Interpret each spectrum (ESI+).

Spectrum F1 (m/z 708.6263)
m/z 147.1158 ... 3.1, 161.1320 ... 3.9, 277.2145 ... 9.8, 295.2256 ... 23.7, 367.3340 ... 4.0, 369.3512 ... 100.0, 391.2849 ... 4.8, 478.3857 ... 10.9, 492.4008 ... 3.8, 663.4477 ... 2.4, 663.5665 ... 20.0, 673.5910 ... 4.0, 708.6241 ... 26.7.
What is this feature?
Tentatively CCCCCc1oc(CCCCCCCCC(=O)OC2CCC3(C)C(=CCC4C3CCC3(C)C(C(C)CCCC(C)C)CCC43)C2)c(C)c1C or a related isomer (C47H78O3, [M+NH4]+). Likely class: Steroids and steroid derivatives. Retention time: 9.6 min.
Peak assignments: 277.2145 = C18H29O2+ | 295.2256 = C18H31O3+ | 369.3512 = C27H45+ | 663.5665 = C45H75O3+ (loss of C2H7N) | 708.6241 = precursor
Possible structures for C47H78O3 [M+NH4]+ (probability): CCCCCc1oc(CCCCCCCCC(=O)OC2CCC3(C)C(=CCC4C3CCC3(C)C(C(C)CCCC(C)C)CCC43)C2)c(C)c1C: 0.06 | CCCCCCc1cc(C)c(CCCCCCCCC(=O)OC2CCC3(C)C(=CCC4C3CCC3(C)C(C(C)CCCC(C)C)CCC43)C2)o1: 0.06 | CCCc1oc(CCCCCCCCCCC(=O)OC2CCC3(C)C(=CCC4C3CCC3(C)C(C(C)CCCC(C)C)CCC43)C2)c(C)c1C: 0.04 | not listed: 0.84

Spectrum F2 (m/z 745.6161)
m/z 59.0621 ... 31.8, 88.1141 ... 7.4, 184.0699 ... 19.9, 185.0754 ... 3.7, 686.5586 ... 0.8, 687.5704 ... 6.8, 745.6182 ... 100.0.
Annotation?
Tentative composition C42H86N2O6P+. Retention time: 9.5 min.

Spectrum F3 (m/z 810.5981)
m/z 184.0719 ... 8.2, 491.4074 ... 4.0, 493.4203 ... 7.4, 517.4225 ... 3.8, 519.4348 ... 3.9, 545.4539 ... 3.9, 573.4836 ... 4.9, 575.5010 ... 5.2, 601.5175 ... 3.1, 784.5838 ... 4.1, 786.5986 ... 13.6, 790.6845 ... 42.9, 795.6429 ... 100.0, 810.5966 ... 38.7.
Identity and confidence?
Tentative composition C46H85NO8P+. This scan alone may not settle the call. Much of the strong signal is not assigned to this ion. Retention time: 9.7 min.

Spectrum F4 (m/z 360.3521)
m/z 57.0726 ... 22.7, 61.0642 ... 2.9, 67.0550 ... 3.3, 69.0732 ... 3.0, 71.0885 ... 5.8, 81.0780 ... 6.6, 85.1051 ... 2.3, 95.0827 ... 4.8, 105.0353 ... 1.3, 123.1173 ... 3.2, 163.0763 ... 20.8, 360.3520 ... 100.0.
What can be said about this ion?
By mass alone: 123.1173 C9H15+, 67.0550 C5H7+, 61.0642 C3H9O+. No confident formula. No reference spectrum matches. Retention time: 9.3 min.

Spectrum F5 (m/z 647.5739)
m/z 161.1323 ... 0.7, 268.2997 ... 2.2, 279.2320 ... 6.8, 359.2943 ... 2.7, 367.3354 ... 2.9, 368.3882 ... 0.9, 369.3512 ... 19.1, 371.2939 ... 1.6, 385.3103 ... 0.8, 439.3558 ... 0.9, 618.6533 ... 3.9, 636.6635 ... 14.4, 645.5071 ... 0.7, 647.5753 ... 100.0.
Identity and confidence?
Likely formula C45H74O2 ([M+H]+, ion C45H75O2+). Likely class: Steroids and steroid derivatives. Retention time: 9.3 min.
Peak assignments: 279.2320 = C18H31O2+ | 359.2943 = C24H39O2+ | 367.3354 = C27H43+ | 369.3512 = C27H45+ | 371.2939 = C25H39O2+ | 385.3103 = C26H41O2+ | 439.3558 = C30H47O2+ | 647.5753 = precursor

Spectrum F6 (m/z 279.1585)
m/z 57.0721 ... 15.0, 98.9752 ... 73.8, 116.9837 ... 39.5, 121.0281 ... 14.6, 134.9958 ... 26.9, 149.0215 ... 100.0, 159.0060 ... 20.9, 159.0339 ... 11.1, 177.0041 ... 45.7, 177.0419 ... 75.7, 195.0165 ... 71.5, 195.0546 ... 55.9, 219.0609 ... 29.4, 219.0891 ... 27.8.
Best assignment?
Ion formula C16H23O4+; adduct and structure open. Much of the strong signal is not assigned to this ion. Retention time: 9.7 min.

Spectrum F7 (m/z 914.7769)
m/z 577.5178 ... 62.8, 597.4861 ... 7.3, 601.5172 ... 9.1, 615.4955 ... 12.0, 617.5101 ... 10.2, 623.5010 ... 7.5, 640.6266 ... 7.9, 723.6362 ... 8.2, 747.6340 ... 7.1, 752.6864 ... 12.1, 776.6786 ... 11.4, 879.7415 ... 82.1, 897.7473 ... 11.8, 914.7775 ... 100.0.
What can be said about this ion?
Tentative composition C57H104NO7+. Retention time: 9.4 min.
Peak assignments: 577.5178 = C37H69O4+ | 597.4861 = C39H65O4+ | 601.5172 = C39H69O4+ | 615.4955 = C39H67O5+ | 617.5101 = C39H69O5+ | 640.6266 = C40H82NO4+ | 752.6864 = C50H90NO3+ | 776.6786 = C48H90NO6+ | 879.7415 = C57H99O6+ (loss of H2O + NH3) | 914.7775 = precursor

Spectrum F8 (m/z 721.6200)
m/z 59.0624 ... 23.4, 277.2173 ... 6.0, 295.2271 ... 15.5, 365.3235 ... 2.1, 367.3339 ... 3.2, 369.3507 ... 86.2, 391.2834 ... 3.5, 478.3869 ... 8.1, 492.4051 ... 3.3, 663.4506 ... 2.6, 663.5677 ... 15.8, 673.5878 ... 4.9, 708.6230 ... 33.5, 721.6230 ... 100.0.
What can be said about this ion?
Tentative composition C47H81N2O3+. This ion alone may not settle the call. Retention time: 9.6 min.
Peak assignments: 277.2173 = C18H29O2+ | 295.2271 = C18H31O3+ | 369.3507 = C27H45+ | 663.5677 = C45H75O3+ (loss of C2H6N2) | 721.6230 = precursor

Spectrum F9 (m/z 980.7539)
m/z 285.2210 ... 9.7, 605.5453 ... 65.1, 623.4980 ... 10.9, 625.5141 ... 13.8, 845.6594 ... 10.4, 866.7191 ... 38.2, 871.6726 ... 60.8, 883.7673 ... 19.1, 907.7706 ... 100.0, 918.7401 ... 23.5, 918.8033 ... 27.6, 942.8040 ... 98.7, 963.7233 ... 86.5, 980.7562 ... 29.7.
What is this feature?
Tentative composition C58H103NNaO9+. This ion alone may not settle the call. Retention time: 9.7 min.
Peak assignments: 285.2210 = C20H29O+ | 605.5453 = C37H74NaO4+ | 623.4980 = C39H68NaO4+ | 625.5141 = C39H70NaO4+ | 883.7673 = C56H101NO6+• | 963.7233 = C58H100NaO9+ (loss of NH3) | 980.7562 = precursor

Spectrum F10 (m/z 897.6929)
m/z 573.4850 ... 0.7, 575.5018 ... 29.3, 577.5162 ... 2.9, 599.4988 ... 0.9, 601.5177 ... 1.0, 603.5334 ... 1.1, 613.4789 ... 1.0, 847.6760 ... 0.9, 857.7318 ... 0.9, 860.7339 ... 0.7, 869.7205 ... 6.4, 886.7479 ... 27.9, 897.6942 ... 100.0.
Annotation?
Ion formula C57H94NaO6+; adduct and structure open. This ion alone may not settle the call. Retention time: 9.8 min.

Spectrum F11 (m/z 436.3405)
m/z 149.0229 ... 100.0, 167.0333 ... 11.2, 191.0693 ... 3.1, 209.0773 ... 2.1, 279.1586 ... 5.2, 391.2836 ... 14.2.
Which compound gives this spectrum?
Likely formula C26H42O4 ([M+NH4]+, ion C26H46NO4+). Likely class: Benzene and substituted derivatives. This scan alone may not settle the call. Retention time: 9.8 min.
Peak assignments: 149.0229 = C8H5O3+ | 167.0333 = C8H7O4+ | 279.1586 = C16H23O4+ | 391.2836 = C24H39O4+ (loss of C2H7N)

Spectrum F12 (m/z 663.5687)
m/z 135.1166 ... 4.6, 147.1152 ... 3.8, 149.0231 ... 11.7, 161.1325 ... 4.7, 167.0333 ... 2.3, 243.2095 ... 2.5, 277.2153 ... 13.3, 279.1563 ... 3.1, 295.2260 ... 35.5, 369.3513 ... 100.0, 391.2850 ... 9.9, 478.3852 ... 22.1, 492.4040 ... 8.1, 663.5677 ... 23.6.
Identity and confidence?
Likely formula C45H74O3 ([M+H]+, ion C45H75O3+). Likely class: Steroids and steroid derivatives. Retention time: 9.6 min.
Peak assignments: 135.1166 = C10H15+ | 149.0231 = C8H5O3+ | 161.1325 = C12H17+ | 277.2153 = C18H29O2+ | 295.2260 = C18H31O3+ | 369.3513 = C27H45+ | 663.5677 = precursor

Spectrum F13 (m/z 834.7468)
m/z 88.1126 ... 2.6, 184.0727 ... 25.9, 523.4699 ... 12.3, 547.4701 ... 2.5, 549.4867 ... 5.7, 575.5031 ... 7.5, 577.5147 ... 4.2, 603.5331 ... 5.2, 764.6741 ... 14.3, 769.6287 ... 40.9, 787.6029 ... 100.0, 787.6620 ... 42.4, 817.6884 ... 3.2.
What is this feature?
Tentative composition C52H100NO6+. This scan alone may not settle the call. Much of the strong signal is not assigned to this ion. Retention time: 9.6 min.

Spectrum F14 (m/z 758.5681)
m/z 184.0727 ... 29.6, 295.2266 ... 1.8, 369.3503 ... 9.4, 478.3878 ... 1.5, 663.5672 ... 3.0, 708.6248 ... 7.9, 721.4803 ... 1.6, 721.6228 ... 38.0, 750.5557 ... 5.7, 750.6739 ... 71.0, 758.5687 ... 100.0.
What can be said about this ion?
Ion formula C42H81NO8P+; adduct and structure open. Retention time: 9.6 min.

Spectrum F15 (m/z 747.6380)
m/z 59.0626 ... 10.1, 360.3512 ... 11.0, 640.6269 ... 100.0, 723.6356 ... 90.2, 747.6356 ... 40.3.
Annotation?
Formula candidates: C42H88N2O6P+, score 0.11. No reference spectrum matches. Retention time: 9.4 min.

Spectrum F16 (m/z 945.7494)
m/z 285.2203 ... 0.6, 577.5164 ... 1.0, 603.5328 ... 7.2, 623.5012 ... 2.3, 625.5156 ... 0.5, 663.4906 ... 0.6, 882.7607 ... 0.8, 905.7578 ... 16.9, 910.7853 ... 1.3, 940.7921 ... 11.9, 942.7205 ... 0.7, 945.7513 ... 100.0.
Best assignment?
Tentative composition C59H102NaO7+. Retention time: 9.5 min.

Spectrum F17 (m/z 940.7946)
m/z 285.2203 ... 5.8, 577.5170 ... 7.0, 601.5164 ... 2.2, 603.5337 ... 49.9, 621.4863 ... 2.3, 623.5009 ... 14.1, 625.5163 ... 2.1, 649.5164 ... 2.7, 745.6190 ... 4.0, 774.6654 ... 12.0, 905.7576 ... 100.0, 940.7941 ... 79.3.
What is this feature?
Tentative composition C59H106NO7+. Retention time: 9.5 min.
Peak assignments: 285.2203 = C20H29O+ | 577.5170 = C37H69O4+ | 603.5337 = C39H71O4+ | 623.5009 = C41H67O4+ | 774.6654 = C48H88NO6+ | 905.7576 = C59H101O6+ (loss of H2O + NH3) | 940.7941 = precursor

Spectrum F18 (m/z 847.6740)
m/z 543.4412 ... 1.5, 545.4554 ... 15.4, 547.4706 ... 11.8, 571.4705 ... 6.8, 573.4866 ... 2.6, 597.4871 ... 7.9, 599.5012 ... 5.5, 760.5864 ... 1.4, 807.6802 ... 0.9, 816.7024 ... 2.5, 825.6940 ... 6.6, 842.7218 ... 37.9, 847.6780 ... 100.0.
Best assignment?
Tentative composition C53H92NaO6+. Likely class: Glycerolipids. Retention time: 9.8 min.

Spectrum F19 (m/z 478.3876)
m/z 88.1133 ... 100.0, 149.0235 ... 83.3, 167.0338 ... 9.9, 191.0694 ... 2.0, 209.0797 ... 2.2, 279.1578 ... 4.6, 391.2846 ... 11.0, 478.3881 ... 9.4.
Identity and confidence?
Tentative composition C29H52NO4+. May be an in-source fragment. Retention time: 9.5 min.

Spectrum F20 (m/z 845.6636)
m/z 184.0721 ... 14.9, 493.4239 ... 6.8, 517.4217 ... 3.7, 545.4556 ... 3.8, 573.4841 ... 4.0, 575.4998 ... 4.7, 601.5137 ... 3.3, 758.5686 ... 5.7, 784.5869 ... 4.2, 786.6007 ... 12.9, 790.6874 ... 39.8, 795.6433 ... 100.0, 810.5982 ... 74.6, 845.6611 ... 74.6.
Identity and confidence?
Tentative composition C53H90NaO6+. Retention time: 9.7 min.
Peak assignments: 184.0721 = C9H12O4+• | 795.6433 = C49H88NaO6+ (loss of C4H2) | 845.6611 = precursor

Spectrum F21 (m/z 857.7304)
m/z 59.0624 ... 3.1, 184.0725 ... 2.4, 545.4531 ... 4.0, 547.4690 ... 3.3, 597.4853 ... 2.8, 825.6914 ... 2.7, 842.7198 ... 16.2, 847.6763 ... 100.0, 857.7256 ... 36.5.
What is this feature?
Tentative composition C53H97N2O6+. This ion alone may not settle the call. Much of the strong signal is not assigned to this ion. Retention time: 9.8 min.

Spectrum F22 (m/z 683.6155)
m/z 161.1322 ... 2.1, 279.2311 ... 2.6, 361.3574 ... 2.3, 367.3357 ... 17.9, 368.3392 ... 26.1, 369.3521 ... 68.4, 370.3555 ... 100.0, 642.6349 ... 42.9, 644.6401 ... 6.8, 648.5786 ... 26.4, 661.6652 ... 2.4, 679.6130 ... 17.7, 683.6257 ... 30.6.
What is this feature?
Tentative composition C45H80NO3+. What was isolated is the M+1 isotope of that ion. Retention time: 9.3 min.

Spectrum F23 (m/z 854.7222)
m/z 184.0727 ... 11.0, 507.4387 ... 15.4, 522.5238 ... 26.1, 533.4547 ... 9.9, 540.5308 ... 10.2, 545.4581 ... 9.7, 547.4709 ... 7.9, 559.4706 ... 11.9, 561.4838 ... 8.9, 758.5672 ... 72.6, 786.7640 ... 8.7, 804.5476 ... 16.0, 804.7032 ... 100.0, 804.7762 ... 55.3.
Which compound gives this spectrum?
Tentative composition C54H96NO6+. Likely class: Glycerolipids. Retention time: 9.8 min.
Peak assignments: 184.0727 = C9H12O4+• | 507.4387 = C32H59O4+ | 522.5238 = C34H68NO2+ | 533.4547 = C34H61O4+ | 545.4581 = C35H61O4+ | 547.4709 = C35H63O4+ | 559.4706 = C36H63O4+ | 561.4838 = C36H65O4+ | 804.7032 = C50H94NO6+ (loss of C4H2)

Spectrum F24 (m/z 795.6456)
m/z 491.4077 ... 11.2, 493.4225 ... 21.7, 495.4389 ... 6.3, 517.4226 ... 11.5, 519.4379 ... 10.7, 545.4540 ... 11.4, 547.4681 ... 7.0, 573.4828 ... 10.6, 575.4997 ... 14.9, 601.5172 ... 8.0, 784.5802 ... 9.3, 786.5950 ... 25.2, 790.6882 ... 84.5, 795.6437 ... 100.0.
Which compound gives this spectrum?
Tentative composition C49H88NaO6+. Retention time: 9.7 min.

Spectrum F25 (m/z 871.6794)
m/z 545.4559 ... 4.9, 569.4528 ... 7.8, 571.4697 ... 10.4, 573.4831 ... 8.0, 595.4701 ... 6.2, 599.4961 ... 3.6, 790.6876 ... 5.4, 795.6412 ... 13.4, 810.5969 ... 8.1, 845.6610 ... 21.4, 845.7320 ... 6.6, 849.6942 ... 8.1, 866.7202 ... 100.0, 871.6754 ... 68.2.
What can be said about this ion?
Tentative composition C55H92NaO6+. Retention time: 9.7 min.

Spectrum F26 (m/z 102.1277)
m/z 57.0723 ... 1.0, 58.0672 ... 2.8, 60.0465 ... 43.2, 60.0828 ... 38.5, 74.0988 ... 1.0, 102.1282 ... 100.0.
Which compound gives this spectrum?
Tentative composition C6H16N+. Retention time: 9.7 min.

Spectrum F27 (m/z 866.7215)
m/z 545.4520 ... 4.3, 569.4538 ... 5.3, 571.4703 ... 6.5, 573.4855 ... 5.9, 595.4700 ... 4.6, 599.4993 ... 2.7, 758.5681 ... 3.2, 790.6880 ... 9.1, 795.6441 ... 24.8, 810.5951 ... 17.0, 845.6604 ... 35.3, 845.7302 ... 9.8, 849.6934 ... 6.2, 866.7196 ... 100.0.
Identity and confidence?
Ion formula C55H96NO6+; adduct and structure open. Retention time: 9.7 min.

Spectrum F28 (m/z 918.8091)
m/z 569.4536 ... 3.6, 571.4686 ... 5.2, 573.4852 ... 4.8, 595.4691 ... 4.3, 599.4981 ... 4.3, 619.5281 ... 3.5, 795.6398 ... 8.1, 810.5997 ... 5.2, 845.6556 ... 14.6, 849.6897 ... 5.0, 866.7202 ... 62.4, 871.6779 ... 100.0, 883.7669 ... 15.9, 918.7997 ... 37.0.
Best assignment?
Tentative composition C57H108NO7+. This scan alone may not settle the call. Much of the strong signal is not assigned to this ion. Retention time: 9.7 min.

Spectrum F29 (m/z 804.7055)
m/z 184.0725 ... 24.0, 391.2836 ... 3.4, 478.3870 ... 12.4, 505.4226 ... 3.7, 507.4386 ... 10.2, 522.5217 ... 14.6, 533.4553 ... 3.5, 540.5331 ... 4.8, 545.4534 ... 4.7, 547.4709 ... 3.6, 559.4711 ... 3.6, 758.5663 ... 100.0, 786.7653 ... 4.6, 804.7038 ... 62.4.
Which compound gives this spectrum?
Tentative composition C50H94NO6+. Retention time: 9.8 min.

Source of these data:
Organism or sample type: Homo sapiens
Material: plasma
Data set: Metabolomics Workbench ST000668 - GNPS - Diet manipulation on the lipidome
